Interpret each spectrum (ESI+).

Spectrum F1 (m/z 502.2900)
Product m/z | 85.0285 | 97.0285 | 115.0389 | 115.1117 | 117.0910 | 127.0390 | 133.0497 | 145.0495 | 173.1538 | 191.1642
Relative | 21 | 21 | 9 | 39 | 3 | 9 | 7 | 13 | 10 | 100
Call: Tentative formulas, best first: C23H46NNaO7P+ 0.53. The first would be C23H46NO7P as [M+Na]+. Assuming C23H46NNaO7P+: fragments: 191.1642 C10H23O3+, 173.1538 C10H21O2+, 145.0495 C6H9O4+, 133.0497 C5H9O4+, 127.0390 C6H7O3+, 115.1117 C7H15O+, 115.0389 C5H7O3+, 97.0285 C5H5O2+, 85.0285 C4H5O2+. Retention time: 2.7 min.

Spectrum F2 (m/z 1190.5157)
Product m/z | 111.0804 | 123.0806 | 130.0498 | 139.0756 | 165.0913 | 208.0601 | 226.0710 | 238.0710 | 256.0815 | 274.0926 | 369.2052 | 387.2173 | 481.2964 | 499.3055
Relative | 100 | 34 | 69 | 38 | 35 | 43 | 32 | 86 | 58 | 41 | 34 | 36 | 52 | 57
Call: By mass alone: 130.0498 C5H8NO3+, 123.0806 C8H11O+, 111.0804 C7H11O+. Retention time: 3.0 min.

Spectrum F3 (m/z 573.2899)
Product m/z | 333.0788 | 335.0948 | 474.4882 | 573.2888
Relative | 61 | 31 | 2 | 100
label | C11H18NaO10+ | C11H20NaO10+ | - | C26H46NaO12+ precursor
Call: Best ion formula, uncertain: C26H46NaO12+. Confidence 0.65. Retention time: 2.8 min.

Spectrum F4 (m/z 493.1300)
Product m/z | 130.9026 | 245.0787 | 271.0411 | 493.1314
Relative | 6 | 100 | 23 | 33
label | - | C12H14NaO4+ | - | C21H26NaO12+ precursor
Call: C21H26NaO12+; most likely C21H26O12 as [M+Na]+. No structure assigned. This scan alone may not settle the call. Confidence 0.82. Retention time: 3.5 min.
Candidates for C21H26O12 [M+Na]+, with the chance of each: 0.11 CCCCOC(=O)c1ccccc1C(=O)OC1OC(COC(=O)CC(=O)O)C(O)C(O)C1O (in silico) | 0.89 something else

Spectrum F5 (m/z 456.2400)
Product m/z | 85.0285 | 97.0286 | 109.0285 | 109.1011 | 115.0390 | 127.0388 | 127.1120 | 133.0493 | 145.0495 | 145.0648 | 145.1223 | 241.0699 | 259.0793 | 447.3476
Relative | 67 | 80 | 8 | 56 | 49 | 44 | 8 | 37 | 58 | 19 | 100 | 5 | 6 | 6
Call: Tentative formulas, best first: C26H34NO6+ 0.26. By mass alone: 145.1223 C8H17O2+, 127.1120 C8H15O+, 127.0388 C6H7O3+, 115.0390 C5H7O3+, 109.1011 C8H13+, 109.0285 C6H5O2+, 97.0286 C5H5O2+, 85.0285 C4H5O2+. Retention time: 2.5 min.

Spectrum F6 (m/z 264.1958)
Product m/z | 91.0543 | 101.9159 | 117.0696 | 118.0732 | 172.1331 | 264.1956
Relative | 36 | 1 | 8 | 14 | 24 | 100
label | C7H7+ loss of C9H19NO2 | - | C9H9+ loss of C7H17NO2 | - | C9H18NO2+ loss of C7H8 | C16H26NO2+ precursor
Call: C16H26NO2+; most likely C16H26NO2 as [M]+. No structure assigned. Confidence 0.83. Retention time: 2.3 min.
Candidates for C16H26NO2 [M]+, with the chance of each: 0.15 C[N+](C)(CCCCCCC(=O)O)Cc1ccccc1 (in silico) | 0.85 something else

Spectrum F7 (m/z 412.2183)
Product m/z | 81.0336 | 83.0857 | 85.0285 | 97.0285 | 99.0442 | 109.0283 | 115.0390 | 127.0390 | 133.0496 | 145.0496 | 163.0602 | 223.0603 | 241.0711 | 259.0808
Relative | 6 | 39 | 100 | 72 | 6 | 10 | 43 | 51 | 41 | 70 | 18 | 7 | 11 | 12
label | C5H5O+ | C6H11+ | C4H5O2+ | C5H5O2+ | C5H7O2+ | C6H5O2+ | C5H7O3+ | C6H7O3+ | C5H9O4+ | C6H9O4+ | C6H11O5+ | C11H11O5+ loss of C6H23NO5 | - | -
Call: [M+NH4]+ of C17H30O10; probably 3-Hexenylvicianoside, CCC=CCCOC1OC(COC2OCC(O)C(O)C2O)C(O)C(O)C1O or a near isomer. Likely class: Fatty Acyls. Confidence 0.74. Retention time: 2.3 min.
Candidates for C17H30O10 [M+NH4]+, with the chance of each: 0.40 3-Hexenylvicianoside, CCC=CCCOC1OC(COC2OCC(O)C(O)C2O)C(O)C(O)C1O | 0.09 CCC=CCCOC1OC(COC2OC(CO)C(O)C2O)C(O)C(O)C1O | 0.04 CCC=CCCOC1OC(COC2OCC(O)(CO)C2O)C(O)C(O)C1O | 0.47 something else

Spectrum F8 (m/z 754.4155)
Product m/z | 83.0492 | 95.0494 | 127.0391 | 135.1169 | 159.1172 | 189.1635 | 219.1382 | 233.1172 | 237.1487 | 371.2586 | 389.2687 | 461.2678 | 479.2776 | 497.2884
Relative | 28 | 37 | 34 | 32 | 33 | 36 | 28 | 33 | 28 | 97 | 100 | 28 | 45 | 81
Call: Tentative formulas, best first: C42H60NO11+ 0.16; C35H65NO14P+ 0.11. By mass alone: 159.1172 C12H15+, 135.1169 C10H15+, 127.0391 C6H7O3+, 95.0494 C6H7O+, 83.0492 C5H7O+. Retention time: 3.2 min.

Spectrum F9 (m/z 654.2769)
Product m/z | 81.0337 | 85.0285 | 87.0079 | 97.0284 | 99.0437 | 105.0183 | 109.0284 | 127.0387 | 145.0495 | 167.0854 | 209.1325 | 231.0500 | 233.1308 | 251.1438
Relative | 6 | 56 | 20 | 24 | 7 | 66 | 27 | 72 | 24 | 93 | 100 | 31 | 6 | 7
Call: Tentative formulas, best first: C31H44NO14+ 0.66. The first would be C31H40O14 as [M+NH4]+. Assuming C31H44NO14+: fragments: 251.1438 C18H19O+, 231.0500 C9H11O7+, 209.1325 C16H17+, 167.0854 C13H11+, 145.0495 C6H9O4+, 127.0387 C6H7O3+, 109.0284 C6H5O2+, 105.0183 C3H5O4+, 99.0437 C5H7O2+, 97.0284 C5H5O2+, 87.0079 C3H3O3+, 85.0285 C4H5O2+, 81.0337 C5H5O+. Retention time: 3.7 min.

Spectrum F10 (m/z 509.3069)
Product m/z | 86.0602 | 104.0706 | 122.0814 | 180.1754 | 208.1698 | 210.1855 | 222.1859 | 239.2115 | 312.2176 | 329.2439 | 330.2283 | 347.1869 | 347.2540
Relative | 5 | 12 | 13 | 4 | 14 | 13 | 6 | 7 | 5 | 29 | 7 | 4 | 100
label | C4H8NO+ | C4H10NO2+ | C4H12NO3+ | C12H22N+ | C13H22NO+ | C13H24NO+ | C14H24NO+ | C14H27N2O+ | C17H30NO4+ loss of C6H15NO6 | C17H33N2O4+ loss of C6H12O6 | C17H32NO5+ loss of C6H13NO5 | C20H27O5+ loss of C3H18N2O5 | C17H35N2O5+ loss of C6H10O5
Call: C23H45N2O10+; most likely C23H44N2O10 as [M+H]+. No structure assigned. Confidence 0.88. Retention time: 2.9 min.

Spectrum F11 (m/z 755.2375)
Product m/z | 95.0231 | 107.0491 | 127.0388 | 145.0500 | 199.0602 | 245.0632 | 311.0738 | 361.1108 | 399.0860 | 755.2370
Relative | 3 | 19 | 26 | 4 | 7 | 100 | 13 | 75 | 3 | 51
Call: By mass alone: 127.0388 C6H7O3+, 107.0491 C7H7O+. Retention time: 2.6 min.

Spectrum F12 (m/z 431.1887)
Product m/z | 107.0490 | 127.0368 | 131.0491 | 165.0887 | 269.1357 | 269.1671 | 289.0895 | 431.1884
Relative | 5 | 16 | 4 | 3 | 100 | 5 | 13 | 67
label | C7H7O+ | C4H8NaO3+ | - | - | C12H22NaO5+ loss of C6H10O5 | - | C10H18NaO8+ loss of C8H14O2 | C18H32NaO10+ precursor
Call: Best ion formula, uncertain: C18H32NaO10+. Confidence 0.87. Retention time: 2.8 min.

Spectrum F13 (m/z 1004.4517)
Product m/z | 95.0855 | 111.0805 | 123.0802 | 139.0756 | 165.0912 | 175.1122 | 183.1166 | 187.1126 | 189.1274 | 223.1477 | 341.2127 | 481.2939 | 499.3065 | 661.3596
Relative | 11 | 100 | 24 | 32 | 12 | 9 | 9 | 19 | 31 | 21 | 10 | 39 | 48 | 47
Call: By mass alone: 111.0805 C7H11O+, 95.0855 C7H11+. Retention time: 3.0 min.

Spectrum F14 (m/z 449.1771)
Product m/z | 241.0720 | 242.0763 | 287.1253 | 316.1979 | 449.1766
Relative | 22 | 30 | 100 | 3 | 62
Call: Tentative formulas, best first: C19H33N2O6S2+ 0.18. Precursor loses C6H10O5 to 287.1253. Retention time: 2.5 min.

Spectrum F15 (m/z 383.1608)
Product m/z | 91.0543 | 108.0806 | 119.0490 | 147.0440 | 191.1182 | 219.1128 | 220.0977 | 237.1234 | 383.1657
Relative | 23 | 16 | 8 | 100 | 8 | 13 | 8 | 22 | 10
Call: Tentative formulas, best first: C21H23N2O5+ 0.86. The first would be C21H22N2O5 as [M+H]+. Assuming C21H23N2O5+: main product ions: 237.1234 C12H17N2O3+, 220.0977 C12H14NO3+, 219.1128 C12H15N2O2+, 191.1182 C11H15N2O+, 147.0440 C9H7O2+, 119.0490 C8H7O+, 108.0806 C7H10N+, 91.0543 C7H7+. Retention time: 3.2 min.

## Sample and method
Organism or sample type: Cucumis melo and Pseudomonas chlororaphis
Acquired on: Q Exactive
Preparation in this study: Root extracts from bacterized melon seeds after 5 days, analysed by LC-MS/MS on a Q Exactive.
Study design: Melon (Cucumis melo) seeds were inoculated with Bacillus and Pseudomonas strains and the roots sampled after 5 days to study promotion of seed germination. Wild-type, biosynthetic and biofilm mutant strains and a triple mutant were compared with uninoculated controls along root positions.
Run details: time: 5 days; setting: root position: inicio; strain: FZB42; material: seed root
Project: Bacterized roots 3
